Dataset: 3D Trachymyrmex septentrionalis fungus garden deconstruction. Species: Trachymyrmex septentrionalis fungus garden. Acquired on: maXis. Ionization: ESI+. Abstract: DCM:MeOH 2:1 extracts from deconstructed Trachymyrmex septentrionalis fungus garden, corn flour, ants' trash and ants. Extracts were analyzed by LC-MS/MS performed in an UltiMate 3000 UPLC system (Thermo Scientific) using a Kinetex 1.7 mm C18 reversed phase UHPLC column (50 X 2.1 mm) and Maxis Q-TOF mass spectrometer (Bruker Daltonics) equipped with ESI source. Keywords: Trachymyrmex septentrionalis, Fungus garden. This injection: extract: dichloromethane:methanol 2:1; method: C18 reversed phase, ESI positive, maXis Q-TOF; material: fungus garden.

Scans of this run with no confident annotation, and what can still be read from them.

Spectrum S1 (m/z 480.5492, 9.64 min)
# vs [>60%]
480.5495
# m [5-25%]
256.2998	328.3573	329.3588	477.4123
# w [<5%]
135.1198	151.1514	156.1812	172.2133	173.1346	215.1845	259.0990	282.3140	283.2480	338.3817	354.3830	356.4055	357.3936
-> Fragment formulas: 338.3817 C23H48N+, 256.2998 C17H38N+. Tentative composition C33H70N+.

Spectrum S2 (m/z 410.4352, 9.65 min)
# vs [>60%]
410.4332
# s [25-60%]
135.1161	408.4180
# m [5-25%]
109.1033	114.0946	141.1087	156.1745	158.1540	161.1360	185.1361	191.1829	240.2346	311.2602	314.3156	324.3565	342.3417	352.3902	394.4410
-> Tentative composition C27H56NO+.

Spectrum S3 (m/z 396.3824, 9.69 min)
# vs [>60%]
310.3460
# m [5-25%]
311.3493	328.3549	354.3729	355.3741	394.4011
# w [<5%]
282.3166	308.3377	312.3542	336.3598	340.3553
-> Tentative composition C25H50NO2+. This scan alone may not settle the call.
